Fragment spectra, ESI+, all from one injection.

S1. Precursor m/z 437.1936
129.9901	12	C4H2O5+•
292.2358	6
437.1946	100	C24H30NaO6+ precursor
ID: Tentative composition C24H30NaO6+. This scan alone may not settle the call. Eluted at 9.9 min.

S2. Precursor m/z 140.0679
55.0170	100	C3H3O+
55.0402	4
57.9339	93
57.9576	4
65.0383	65	C5H5+
94.0667	68
112.0559	5
ID: Ion C5H11NNaO2+, likely [M+Na]+ of C5H11NO2; structure open. This scan alone may not settle the call. Eluted at 9.9 min.
Candidates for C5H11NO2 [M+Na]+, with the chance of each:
  VALINE, CC(C)C(N)C(=O)O, p=0.31
  Isovaline, CCC(C)(N)C(=O)O, p=0.16
  4-aminopentanoic acid, CC(N)CCC(=O)O, p=0.07
  other, p=0.46

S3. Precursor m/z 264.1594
83.0857	7	C6H11+
97.1022	1
98.0213	1
128.0337	2	C5H6NO3+
128.0436	1
136.0425	1
137.1341	1
140.0335	26	C6H6NO3+
140.0945	1
140.8454	1
154.0498	17	C7H8NO3+
166.0537	1
168.0642	9	C8H10NO3+
169.1631	1
180.0661	2	C9H10NO3+
182.0800	6	C9H12NO3+
182.8963	1
194.0797	1
208.0822	1
246.1428	1
264.1597	100	C15H22NO3+ precursor
ID: Ion C15H22NO3+, likely [M+H]+ of C15H21NO3; structure open. This scan alone may not settle the call. Eluted at 10.0 min.
Candidates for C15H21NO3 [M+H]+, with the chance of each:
  Pyridoxatin, C=CC1CC(C)CC(C)C1c1c(O)ccn(O)c1=O, p=0.39
  C=C(C)C1CCC(C)CC1c1c(O)ccn(O)c1=O, p=0.05
  CC1CCC2C(C1)c1c(ccn(O)c1=O)OC2(C)C, p=0.05
  other, p=0.51

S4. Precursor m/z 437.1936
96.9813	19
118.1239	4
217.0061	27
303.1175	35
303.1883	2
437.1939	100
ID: Tentative composition C24H30NaO6+. This scan alone may not settle the call. Eluted at 10.0 min.

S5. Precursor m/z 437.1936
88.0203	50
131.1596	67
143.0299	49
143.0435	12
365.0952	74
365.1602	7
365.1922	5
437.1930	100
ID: Tentative composition C24H30NaO6+. This scan alone may not settle the call. Much of the strong signal is not assigned to this ion. Eluted at 10.2 min.

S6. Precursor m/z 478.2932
41.0388	8	C3H5+
43.0173	5	C2H3O+
43.0536	9	C3H7+
44.0491	47	C2H6N+
55.0541	50	C4H7+
57.0330	33	C3H5O+
57.0700	10	C4H9+
62.0601	4
67.0541	64	C5H7+
69.0700	61	C5H9+
73.0281	3
79.0543	26	C6H7+
81.0696	100	C6H9+
83.0487	4
83.0852	17	C6H11+
91.0544	15	C7H7+
93.0700	10	C7H9+
95.0853	52	C7H11+
97.0641	5	C6H9O+
97.1010	20	C7H13+
105.0695	16	C8H9+
107.0855	15	C8H11+
109.1009	38	C8H13+
119.0863	14
121.1011	21	C9H13+
123.1165	8	C9H15+
124.0147	5	C2H7NO3P+
133.1009	7	C10H13+
135.1184	9
147.1166	6	C11H15+
159.1148	3
173.0190	3
189.1616	5
203.1784	3
306.2776	5	C20H36NO+
337.2734	6	C21H37O3+
ID: Ion C23H45NO7P+, likely [M+H]+ of C23H44NO7P; structure open. Likely class: Glycerophospholipids. Eluted at 10.2 min.

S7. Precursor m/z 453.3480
81.0690	2
95.0849	4	C7H11+
109.1024	2
121.0650	2
123.1152	2
136.1163	1
137.1338	5
147.1154	2
151.1476	1
160.0964	1
165.1265	1
175.1226	72	C11H15N2+
175.1855	1
183.0616	1
191.1410	1
209.1530	2
223.1720	1
261.2217	1
279.2311	19	C18H31O2+
450.3712	1
450.7949	1
453.3474	100	C29H45N2O2+ precursor
ID: Tentative composition C29H45N2O2+. Eluted at 10.2 min.

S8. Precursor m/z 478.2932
44.0497	48	C2H6N+
55.0537	50	C4H7+
57.0332	71	C3H5O+
57.0691	5	C4H9+
66.9665	3
67.0543	72	C5H7+
67.0774	4
67.0969	2
69.0699	54	C5H9+
71.0855	15	C5H11+
72.0803	14	C4H10N+
79.0539	26	C6H7+
81.0693	100	C6H9+
83.0860	22	C6H11+
83.1200	2
91.0534	6	C7H7+
95.0850	54	C7H11+
107.0863	7	C8H11+
109.0986	25
119.0843	17	C9H11+
133.0975	6
263.8264	2
303.1223	8
307.3002	4
437.2050	2
ID: Ion C23H45NO7P+, likely [M+H]+ of C23H44NO7P; structure open. Likely class: Glycerophospholipids. Eluted at 10.2 min.

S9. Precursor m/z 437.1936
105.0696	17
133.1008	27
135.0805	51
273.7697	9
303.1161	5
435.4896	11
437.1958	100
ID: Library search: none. Formula candidates: C26H29O6+ 0.12. Small ions: 135.0805 C9H11O+, 133.1008 C10H13+, 105.0696 C8H9+. Eluted at 10.2 min.

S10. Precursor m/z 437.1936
88.0199	48
174.0745	7
263.2719	2
303.1187	85	C15H20NaO5+
303.1689	2
303.2002	3
437.1941	100	C24H30NaO6+ precursor
ID: Tentative composition C24H30NaO6+. This scan alone may not settle the call. Eluted at 10.3 min.
Candidates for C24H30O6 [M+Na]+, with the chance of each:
  Eplerenone, COC(=O)C1CC2=CC(=O)CCC2(C)C23OC2CC2(C)C(CCC24CCC(=O)O4)C13, p=0.24
  other, p=0.76

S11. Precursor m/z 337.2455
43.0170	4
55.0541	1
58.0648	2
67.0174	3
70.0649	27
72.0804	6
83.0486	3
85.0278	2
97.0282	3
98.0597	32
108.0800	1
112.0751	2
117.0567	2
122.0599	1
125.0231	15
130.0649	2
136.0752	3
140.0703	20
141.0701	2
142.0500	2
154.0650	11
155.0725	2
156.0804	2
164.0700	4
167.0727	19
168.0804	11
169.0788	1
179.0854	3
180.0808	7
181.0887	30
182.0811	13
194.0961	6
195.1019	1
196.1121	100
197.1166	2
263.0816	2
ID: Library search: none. No formula scored well. Small ions: 125.0231 C6H5O3+, 98.0597 C5H8NO+, 72.0804 C4H10N+, 70.0649 C4H8N+. Eluted at 10.5 min.

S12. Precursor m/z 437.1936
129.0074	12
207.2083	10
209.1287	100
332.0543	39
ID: Tentative composition C24H30NaO6+. This scan alone may not settle the call. Eluted at 10.5 min.

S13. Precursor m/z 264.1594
41.0379	14	C3H5+
44.0126	6	CH2NO+
53.0384	35	C4H5+
55.0178	21	C3H3O+
55.0545	31	C4H7+
56.0249	14
67.0178	3
67.0543	16	C5H7+
68.0133	20	C3H2NO+
80.0627	10
84.0204	17
86.0231	17	C3H4NO2+
95.0363	29	C5H5NO+•
95.0849	16	C7H11+
98.0244	6	C4H4NO2+
104.0483	6	C7H6N+
105.0689	12	C8H9+
109.0512	10
109.0647	18	C7H9O+
109.1000	6	C8H13+
110.0356	4
120.0419	3
122.0239	3
123.0302	29
135.0327	8
136.0394	86	C7H6NO2+
137.0456	13
140.0345	100	C6H6NO3+
148.0392	35	C8H6NO2+
154.0500	13	C7H8NO3+
163.0620	12	C9H9NO2+•
167.9922	7
169.0692	16
174.9767	2
176.0722	11
190.1593	4	C13H20N+
ID: Ion C15H22NO3+, likely [M+H]+ of C15H21NO3; structure open. Eluted at 10.6 min.
Candidates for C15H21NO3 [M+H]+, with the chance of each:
  Pyridoxatin, C=CC1CC(C)CC(C)C1c1c(O)ccn(O)c1=O, p=0.32
  other, p=0.68

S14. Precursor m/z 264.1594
108.0430	3
128.0320	2
137.1305	1
140.0338	49	C6H6NO3+
140.0879	1
140.1413	1
140.8661	1
154.0491	17	C7H8NO3+
155.9703	1
166.0491	1
168.0663	8
180.0638	4
182.0807	7	C9H12NO3+
192.8877	1
194.0797	3	C10H12NO3+
196.0948	1
208.0999	1
222.1112	1
264.1596	100	C15H22NO3+ precursor
ID: Ion C15H22NO3+, likely [M+H]+ of C15H21NO3; structure open. This scan alone may not settle the call. Eluted at 10.6 min.
Candidates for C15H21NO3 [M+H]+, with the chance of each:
  Pyridoxatin, C=CC1CC(C)CC(C)C1c1c(O)ccn(O)c1=O, p=0.23
  other, p=0.77

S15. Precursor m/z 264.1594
41.0384	12	C3H5+
42.9892	1
53.0031	21	C3HO+
55.0177	60	C3H3O+
55.0533	26	C4H7+
66.0351	2
68.0123	52	C3H2NO+
68.0498	20	C4H6N+
68.9958	12
69.0689	18	C5H9+
71.0122	19	C3H3O2+
79.0535	4	C6H7+
80.0487	23	C5H6N+
82.0284	21	C4H4NO+
83.0859	8	C6H11+
84.0202	12
94.0275	12
95.0356	11	C5H5NO+•
95.0488	12	C6H7O+
108.0440	8	C6H6NO+
116.0497	7	C8H6N+
118.0264	3
122.0244	33
122.0786	3
123.0308	42	C6H5NO2+•
124.0324	6
132.0434	3
136.0387	52	C7H6NO2+
140.0352	100
140.0711	2
140.0968	2
148.0469	2
150.0549	9	C8H8NO2+
162.0537	26	C9H8NO2+
188.0022	2
202.0821	3
ID: Ion C15H22NO3+, likely [M+H]+ of C15H21NO3; structure open. Eluted at 10.6 min.
Candidates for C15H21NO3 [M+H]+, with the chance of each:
  Pyridoxatin, C=CC1CC(C)CC(C)C1c1c(O)ccn(O)c1=O, p=0.48
  C=C(C)C1CCC(C)CC1c1c(O)ccn(O)c1=O, p=0.06
  CC1CCC2C(C1)c1c(ccn(O)c1=O)OC2(C)C, p=0.06
  other, p=0.40

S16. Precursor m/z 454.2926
44.0491	100	C2H6N+
57.0326	4	C3H5O+
57.0694	39	C4H9+
71.0859	12	C5H11+
81.0702	12	C6H9+
83.0857	4
85.1007	4
95.0850	15	C7H11+
95.1060	1
98.9841	15	H4O4P+
282.2801	5
313.2710	3
ID: Tentatively the lipid LPE 16:0 (C21H44NO7P, [M+H]+). Eluted at 10.6 min.

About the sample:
Sample origin: Aspergillus section Flavi
Mass spectrometer: Agilent Quadrupole Time-of-Flight LC/MS
Preparation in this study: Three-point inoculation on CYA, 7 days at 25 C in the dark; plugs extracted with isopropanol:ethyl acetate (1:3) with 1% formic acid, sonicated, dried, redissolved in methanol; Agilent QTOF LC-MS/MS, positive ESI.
Sample: extract: isopropanol:ethyl acetate (1:3) with 1% formic acid; time: 7 days; material: agar culture plugs; medium: Czapek yeast agar (CYA)
Dataset: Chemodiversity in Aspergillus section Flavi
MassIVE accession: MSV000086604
